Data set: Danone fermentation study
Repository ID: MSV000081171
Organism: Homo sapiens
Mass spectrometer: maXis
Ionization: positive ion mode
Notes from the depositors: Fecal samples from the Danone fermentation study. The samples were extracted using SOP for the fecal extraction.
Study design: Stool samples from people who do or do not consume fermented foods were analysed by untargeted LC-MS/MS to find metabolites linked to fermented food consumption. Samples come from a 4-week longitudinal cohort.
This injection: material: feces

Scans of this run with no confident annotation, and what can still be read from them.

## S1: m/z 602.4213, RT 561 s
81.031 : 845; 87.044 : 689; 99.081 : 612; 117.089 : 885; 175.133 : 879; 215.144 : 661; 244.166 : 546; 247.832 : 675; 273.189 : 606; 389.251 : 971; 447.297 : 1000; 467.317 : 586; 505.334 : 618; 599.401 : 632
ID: Fragments with one fitting formula: 99.081 C6H11O+, 87.044 C4H7O2+. Formula: undetermined. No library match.

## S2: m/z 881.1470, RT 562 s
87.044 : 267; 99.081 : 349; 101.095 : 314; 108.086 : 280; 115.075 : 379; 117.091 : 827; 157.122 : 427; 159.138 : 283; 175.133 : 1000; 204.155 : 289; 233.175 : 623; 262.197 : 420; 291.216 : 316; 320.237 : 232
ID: Fragments with one fitting formula: 159.138 C9H19O2+, 157.122 C9H17O2+, 117.091 C6H13O2+, 115.075 C6H11O2+, 99.081 C6H11O+, 87.044 C4H7O2+. Formula: undetermined. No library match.

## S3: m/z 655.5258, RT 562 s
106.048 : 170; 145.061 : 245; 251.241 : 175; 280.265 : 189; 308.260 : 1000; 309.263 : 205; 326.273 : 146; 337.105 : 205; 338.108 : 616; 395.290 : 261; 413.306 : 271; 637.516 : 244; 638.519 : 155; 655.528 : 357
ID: Ion C37H71N2O7+, likely [M+H]+ of C37H70N2O7; structure open.

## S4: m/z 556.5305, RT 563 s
252.265 : 54; 266.285 : 173 [C18H36N+]; 267.285 : 38; 270.280 : 85; 284.298 : 164; 285.300 : 93; 302.306 : 55 [C18H40NO2+]; 326.306 : 52 [C20H40NO2+]; 520.509 : 121 [C34H66NO2+ (loss of 2 H2O)]; 521.514 : 51; 538.519 : 529 [C34H68NO3+ (loss of H2O)]; 539.521 : 201; 540.524 : 38; 556.529 : 1000 [precursor]
ID: Likely the lipid Cer 34:0;O3 (C34H69NO4, [M+H]+). Confidence 0.84.

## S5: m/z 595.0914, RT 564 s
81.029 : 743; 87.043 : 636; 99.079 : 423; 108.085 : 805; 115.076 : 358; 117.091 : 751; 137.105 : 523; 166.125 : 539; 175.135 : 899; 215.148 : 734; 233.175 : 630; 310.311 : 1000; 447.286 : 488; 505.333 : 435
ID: Fragments with one fitting formula: 117.091 C6H13O2+, 115.076 C6H11O2+. Formula: undetermined. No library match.

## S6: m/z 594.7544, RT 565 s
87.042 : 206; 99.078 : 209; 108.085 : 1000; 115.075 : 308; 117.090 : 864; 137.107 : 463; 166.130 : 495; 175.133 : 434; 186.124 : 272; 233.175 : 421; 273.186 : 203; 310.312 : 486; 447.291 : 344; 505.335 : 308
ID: Fragments with one fitting formula: 137.107 C8H13N2+, 115.075 C6H11O2+. Formula: undetermined. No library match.

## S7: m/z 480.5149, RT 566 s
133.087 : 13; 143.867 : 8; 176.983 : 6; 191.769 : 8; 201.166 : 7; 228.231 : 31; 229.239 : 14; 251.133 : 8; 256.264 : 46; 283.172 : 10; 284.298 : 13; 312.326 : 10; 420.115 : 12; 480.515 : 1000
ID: Tentative composition C32H66NO+.

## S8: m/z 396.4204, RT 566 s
88.074 : 12; 111.117 : 14 [C8H15+]; 144.139 : 129 [C8H18NO+]; 162.039 : 13; 177.158 : 14; 184.981 : 12; 189.149 : 11; 239.113 : 12; 292.112 : 16; 337.116 : 38; 380.305 : 19; 383.149 : 13; 394.221 : 20; 396.421 : 1000 [precursor]
ID: Tentative composition C26H54NO+. Confidence 0.76.

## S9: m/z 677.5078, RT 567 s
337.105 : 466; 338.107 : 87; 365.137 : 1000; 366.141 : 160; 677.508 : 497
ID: Tentative composition C37H70N2NaO7+.

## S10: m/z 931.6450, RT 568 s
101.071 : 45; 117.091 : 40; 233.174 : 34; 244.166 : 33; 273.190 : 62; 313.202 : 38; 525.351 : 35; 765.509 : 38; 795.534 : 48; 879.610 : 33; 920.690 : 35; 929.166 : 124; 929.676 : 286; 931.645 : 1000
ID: Fragments with one fitting formula: 117.091 C6H13O2+, 101.071 C4H9N2O+. Formula: undetermined. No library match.

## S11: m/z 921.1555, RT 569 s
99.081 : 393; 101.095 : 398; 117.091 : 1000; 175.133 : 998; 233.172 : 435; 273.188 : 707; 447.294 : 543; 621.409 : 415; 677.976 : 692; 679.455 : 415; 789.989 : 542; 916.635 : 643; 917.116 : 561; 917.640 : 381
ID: Fragments with one fitting formula: 117.091 C6H13O2+, 99.081 C6H11O+. Formula: undetermined. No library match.

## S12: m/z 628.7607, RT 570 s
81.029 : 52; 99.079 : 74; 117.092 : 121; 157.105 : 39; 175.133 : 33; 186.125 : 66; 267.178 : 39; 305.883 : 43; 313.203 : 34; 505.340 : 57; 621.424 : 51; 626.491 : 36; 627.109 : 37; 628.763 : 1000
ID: Reads as inorganic or metal-containing ion. A better scan would help confirm this. Confidence 0.78.

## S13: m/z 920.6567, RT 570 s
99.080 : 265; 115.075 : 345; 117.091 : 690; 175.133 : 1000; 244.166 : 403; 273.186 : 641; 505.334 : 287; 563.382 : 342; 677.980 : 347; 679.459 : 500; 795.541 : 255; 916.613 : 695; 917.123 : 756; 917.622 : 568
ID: Fragments with one fitting formula: 117.091 C6H13O2+, 115.075 C6H11O2+, 99.080 C6H11O+. Formula: undetermined. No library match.

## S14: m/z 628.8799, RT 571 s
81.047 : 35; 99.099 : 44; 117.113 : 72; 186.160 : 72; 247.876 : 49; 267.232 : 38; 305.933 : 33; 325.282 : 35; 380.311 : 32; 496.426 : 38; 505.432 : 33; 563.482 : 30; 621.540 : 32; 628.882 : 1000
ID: Fragments with one fitting formula: 117.113 C4H13N4+. Formula: undetermined. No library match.

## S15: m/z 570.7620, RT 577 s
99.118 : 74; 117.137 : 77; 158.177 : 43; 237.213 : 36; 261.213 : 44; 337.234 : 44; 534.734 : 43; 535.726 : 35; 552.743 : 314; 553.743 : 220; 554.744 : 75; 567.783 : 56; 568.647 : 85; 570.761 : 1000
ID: Reads as inorganic or metal-containing ion. Confidence 0.65.

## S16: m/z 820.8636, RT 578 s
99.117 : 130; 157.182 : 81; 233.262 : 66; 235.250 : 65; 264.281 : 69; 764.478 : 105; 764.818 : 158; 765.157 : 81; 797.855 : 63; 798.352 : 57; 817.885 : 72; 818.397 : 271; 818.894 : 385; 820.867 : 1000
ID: Fragments with one fitting formula: 99.117 C7H15+. Formula: undetermined. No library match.

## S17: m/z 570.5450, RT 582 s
83.084 : 86; 266.286 : 125; 284.294 : 272 [C18H38NO+]; 285.297 : 55; 298.311 : 54 [C19H40NO+]; 534.528 : 143; 535.524 : 69; 552.443 : 51; 552.533 : 539 [C35H70NO3+ (loss of H2O)]; 552.601 : 43; 553.446 : 56; 553.537 : 198; 567.562 : 59; 570.547 : 1000 [precursor]
ID: Likely the lipid Cer 35:0;O3 (C35H71NO4, [M+H]+). Confidence 0.75.

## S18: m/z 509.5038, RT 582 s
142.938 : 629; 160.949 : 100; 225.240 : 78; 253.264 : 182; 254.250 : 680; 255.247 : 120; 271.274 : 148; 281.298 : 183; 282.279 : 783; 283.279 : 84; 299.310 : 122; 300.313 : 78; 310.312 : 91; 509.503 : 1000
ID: Ion formula C32H65N2O2+; adduct and structure open. A better scan would help confirm this.

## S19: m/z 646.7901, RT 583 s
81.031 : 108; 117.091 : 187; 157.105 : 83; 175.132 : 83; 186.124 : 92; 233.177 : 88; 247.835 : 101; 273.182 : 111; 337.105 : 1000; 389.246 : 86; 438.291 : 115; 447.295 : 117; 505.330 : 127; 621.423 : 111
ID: Fragments with one fitting formula: 117.091 C6H13O2+. Formula: undetermined. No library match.

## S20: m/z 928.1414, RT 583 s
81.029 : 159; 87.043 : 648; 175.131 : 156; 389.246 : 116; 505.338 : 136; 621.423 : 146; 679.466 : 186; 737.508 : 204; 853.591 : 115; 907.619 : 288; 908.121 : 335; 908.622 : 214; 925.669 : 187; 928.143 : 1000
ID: Formula: undetermined. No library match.

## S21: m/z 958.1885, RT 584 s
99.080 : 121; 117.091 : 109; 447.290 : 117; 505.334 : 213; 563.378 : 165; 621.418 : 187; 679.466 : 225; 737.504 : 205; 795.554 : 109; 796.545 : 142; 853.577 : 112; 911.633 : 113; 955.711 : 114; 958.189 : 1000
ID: Fragments with one fitting formula: 117.091 C6H13O2+, 99.080 C6H11O+. Formula: undetermined. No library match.

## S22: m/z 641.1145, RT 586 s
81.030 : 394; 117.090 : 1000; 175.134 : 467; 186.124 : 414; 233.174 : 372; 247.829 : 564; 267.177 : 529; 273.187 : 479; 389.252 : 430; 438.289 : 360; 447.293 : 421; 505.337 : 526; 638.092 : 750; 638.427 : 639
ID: Tentative composition C30H25O16+. A better scan would help confirm this. Much of the strong signal is not assigned to this ion.

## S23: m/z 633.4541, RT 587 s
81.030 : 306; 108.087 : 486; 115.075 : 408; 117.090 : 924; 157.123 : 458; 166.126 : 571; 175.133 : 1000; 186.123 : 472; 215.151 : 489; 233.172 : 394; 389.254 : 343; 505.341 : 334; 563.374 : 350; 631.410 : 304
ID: Fragments with one fitting formula: 157.123 C9H17O2+, 115.075 C6H11O2+. Formula: undetermined. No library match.

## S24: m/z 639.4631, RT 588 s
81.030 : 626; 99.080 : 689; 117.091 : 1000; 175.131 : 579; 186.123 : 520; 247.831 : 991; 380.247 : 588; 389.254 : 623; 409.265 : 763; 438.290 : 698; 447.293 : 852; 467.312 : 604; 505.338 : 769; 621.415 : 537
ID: Fragments with one fitting formula: 117.091 C6H13O2+. Formula: undetermined. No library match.

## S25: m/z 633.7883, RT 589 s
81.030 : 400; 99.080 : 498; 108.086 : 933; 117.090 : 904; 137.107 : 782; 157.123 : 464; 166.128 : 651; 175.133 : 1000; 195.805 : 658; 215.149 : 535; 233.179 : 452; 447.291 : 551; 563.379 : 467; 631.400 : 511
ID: Fragments with one fitting formula: 137.107 C8H13N2+, 99.080 C6H11O+. Formula: undetermined. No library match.

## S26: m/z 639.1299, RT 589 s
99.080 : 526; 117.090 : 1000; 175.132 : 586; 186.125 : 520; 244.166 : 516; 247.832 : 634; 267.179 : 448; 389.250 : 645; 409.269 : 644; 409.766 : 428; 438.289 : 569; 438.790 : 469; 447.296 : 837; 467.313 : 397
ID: Formula: undetermined. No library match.

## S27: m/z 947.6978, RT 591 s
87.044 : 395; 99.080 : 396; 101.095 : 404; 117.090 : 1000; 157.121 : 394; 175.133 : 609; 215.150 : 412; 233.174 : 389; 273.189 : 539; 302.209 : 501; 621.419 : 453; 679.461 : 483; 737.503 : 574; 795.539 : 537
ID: Fragments with one fitting formula: 99.080 C6H11O+, 87.044 C4H7O2+. Formula: undetermined. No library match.

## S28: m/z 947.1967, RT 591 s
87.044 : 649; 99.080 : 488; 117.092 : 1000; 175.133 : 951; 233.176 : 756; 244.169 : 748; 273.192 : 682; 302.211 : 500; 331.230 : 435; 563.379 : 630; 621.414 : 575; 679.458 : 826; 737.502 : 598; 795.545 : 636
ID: Fragments with one fitting formula: 117.092 C6H13O2+, 87.044 C4H7O2+. Formula: undetermined. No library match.

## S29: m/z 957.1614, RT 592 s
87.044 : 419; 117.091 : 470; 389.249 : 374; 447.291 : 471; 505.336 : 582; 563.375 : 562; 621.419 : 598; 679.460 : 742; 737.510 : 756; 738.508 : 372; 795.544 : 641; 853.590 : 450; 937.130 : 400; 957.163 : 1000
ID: Fragments with one fitting formula: 117.091 C6H13O2+, 87.044 C4H7O2+. Formula: undetermined. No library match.
